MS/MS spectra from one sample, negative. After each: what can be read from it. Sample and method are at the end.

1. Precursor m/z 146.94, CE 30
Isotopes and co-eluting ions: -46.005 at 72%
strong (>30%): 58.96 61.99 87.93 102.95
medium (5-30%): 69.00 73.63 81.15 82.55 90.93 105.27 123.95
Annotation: Likely inorganic or metal-containing ion. A better scan would help confirm this. It comes off at 1.1 min.

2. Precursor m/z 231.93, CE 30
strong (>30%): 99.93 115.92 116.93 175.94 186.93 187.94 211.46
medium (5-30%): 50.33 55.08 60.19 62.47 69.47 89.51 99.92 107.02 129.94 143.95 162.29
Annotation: Likely inorganic or metal-containing ion. A better scan would help confirm this. It comes off at 1.1 min.

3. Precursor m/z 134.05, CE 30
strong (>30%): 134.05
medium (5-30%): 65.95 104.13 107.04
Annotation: [M-H]- of C5H5N5, probably Adenine, Nc1nc[nH]c2ncnc1-2. A better scan would help confirm this. It comes off at 1.1 min.
Candidates for C5H5N5 [M-H]-, with the chance of each: Adenine, Nc1nc[nH]c2ncnc1-2 81%; 1H-Pyrazolo[3,4-d]pyrimidin-4-amine, Nc1ncnc2[nH]ncc12 3%; not listed 16%

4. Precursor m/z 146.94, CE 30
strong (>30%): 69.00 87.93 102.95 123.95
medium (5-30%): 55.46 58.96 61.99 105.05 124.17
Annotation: Likely iron adduct ion: FeC2H3O4-. A better scan would help confirm this. The spectrum may be mixed. It comes off at 1.2 min.

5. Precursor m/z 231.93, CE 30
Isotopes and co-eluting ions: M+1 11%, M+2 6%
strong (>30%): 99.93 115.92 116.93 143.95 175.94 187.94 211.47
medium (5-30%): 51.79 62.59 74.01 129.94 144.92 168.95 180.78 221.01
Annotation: Likely inorganic or metal-containing ion. A better scan would help confirm this. It comes off at 1.2 min.

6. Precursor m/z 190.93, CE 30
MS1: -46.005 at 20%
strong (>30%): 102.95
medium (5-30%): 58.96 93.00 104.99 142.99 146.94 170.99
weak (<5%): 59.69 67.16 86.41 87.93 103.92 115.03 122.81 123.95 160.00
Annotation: Likely inorganic or metal-containing ion. A better scan would help confirm this. It comes off at 1.2 min.

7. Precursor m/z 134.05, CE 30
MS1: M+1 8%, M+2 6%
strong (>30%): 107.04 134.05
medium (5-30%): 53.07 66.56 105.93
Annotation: [M-H]- of C5H5N5, probably Adenine, Nc1nc[nH]c2ncnc1-2. A better scan would help confirm this. It comes off at 1.2 min.
Candidates for C5H5N5 [M-H]-, with the chance of each: Adenine, Nc1nc[nH]c2ncnc1-2 81%; 1H-Pyrazolo[3,4-d]pyrimidin-4-amine, Nc1ncnc2[nH]ncc12 3%; not listed 16%

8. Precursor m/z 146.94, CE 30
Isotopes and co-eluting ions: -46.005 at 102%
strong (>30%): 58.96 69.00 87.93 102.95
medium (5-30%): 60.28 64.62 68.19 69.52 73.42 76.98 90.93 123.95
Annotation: Likely iron adduct ion: FeC2H3O4-. A better scan would help confirm this. It comes off at 1.2 min.

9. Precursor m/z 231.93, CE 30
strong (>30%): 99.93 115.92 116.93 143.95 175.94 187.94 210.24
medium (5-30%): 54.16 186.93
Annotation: Likely inorganic or metal-containing ion. A better scan would help confirm this. It comes off at 1.3 min.

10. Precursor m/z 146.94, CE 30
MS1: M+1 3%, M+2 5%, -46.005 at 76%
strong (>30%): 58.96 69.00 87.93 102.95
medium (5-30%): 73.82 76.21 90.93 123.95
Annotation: Likely iron adduct ion: FeC2H3O4-. A better scan would help confirm this. It comes off at 1.3 min.

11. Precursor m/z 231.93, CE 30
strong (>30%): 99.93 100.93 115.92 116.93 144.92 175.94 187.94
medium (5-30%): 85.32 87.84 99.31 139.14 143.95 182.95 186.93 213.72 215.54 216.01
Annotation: Likely inorganic or metal-containing ion. A better scan would help confirm this. It comes off at 1.3 min.

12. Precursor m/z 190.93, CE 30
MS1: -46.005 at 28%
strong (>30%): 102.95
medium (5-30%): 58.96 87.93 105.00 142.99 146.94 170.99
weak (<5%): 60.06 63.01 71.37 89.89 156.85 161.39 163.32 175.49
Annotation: Likely inorganic or metal-containing ion. A better scan would help confirm this. It comes off at 1.4 min.

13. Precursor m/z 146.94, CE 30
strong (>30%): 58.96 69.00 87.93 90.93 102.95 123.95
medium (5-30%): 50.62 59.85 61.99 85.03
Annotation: Likely iron adduct ion: FeC2H3O4-. A better scan would help confirm this. The spectrum may be mixed. It comes off at 1.4 min.

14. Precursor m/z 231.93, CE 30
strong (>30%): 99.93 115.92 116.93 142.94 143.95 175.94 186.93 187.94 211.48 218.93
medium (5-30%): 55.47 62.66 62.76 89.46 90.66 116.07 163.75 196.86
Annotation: Likely inorganic or metal-containing ion. A better scan would help confirm this. It comes off at 1.4 min.

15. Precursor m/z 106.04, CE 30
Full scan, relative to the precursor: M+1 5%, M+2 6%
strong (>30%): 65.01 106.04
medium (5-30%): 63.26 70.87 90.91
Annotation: Tentative composition C5H4N3-. A better scan would help confirm this. It comes off at 1.4 min.

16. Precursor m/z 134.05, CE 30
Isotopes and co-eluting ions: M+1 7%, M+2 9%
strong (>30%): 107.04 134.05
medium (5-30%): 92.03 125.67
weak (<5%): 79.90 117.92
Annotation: [M-H]- of C5H5N5; best candidate, uncertain: Adenine, Nc1nc[nH]c2ncnc1-2. A better scan would help confirm this. It comes off at 1.5 min.
Candidates for C5H5N5 [M-H]-, with the chance of each: Adenine, Nc1nc[nH]c2ncnc1-2 50%; 1H-Pyrazolo[3,4-d]pyrimidin-4-amine, Nc1ncnc2[nH]ncc12 12%; not listed 38%

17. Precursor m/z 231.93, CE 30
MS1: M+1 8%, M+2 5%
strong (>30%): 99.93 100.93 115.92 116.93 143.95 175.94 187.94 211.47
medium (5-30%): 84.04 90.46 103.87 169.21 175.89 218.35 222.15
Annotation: Likely inorganic or metal-containing ion. A better scan would help confirm this. It comes off at 1.5 min.

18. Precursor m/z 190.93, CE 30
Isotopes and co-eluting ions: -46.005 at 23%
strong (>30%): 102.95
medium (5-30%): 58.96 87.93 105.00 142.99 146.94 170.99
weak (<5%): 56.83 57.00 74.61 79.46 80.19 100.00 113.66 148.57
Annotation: Likely inorganic or metal-containing ion. A better scan would help confirm this. It comes off at 1.5 min.

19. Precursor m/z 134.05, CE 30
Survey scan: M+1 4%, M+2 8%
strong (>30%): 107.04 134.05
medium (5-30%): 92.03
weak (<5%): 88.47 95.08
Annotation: [M-H]- of C5H5N5; best candidate, uncertain: Adenine, Nc1nc[nH]c2ncnc1-2. A better scan would help confirm this. It comes off at 1.5 min.
Candidates for C5H5N5 [M-H]-, with the chance of each: Adenine, Nc1nc[nH]c2ncnc1-2 67%; 1H-Pyrazolo[3,4-d]pyrimidin-4-amine, Nc1ncnc2[nH]ncc12 4%; not listed 29%

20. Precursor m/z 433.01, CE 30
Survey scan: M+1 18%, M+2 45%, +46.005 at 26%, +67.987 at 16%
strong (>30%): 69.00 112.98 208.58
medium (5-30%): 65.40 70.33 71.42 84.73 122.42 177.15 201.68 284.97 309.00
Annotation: Likely inorganic or metal-containing ion. A better scan would help confirm this. It comes off at 1.5 min.

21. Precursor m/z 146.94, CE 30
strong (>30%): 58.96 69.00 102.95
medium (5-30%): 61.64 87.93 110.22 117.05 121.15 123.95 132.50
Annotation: Likely iron adduct ion: FeC2H3O4-. A better scan would help confirm this. The spectrum may be mixed. It comes off at 1.5 min.

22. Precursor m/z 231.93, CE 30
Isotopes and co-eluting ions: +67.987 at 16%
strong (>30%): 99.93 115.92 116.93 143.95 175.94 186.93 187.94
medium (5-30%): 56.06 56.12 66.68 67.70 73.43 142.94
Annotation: Likely inorganic or metal-containing ion. A better scan would help confirm this. It comes off at 1.5 min.

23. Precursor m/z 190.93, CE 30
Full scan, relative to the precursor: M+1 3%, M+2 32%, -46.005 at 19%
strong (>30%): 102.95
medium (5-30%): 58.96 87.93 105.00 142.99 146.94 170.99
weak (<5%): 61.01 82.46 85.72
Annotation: Likely inorganic or metal-containing ion. A better scan would help confirm this. It comes off at 1.6 min.

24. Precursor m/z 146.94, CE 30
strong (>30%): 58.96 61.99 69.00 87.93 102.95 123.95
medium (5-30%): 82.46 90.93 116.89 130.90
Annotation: Likely iron adduct ion: FeC2H3O4-. A better scan would help confirm this. The spectrum may be mixed. It comes off at 1.6 min.

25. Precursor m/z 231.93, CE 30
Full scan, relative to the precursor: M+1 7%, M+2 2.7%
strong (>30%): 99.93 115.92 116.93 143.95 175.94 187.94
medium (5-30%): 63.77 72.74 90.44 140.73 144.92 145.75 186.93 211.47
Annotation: Likely inorganic or metal-containing ion. A better scan would help confirm this. It comes off at 1.6 min.

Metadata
Acquired on: Thermo Q Exactive HF hybrid Orbitrap
Sample: run type: pooled QC; material: HEK cells; chromatography: HILIC; XBridge BEH Amide (100 x 2.1mm,2.5um)
Project: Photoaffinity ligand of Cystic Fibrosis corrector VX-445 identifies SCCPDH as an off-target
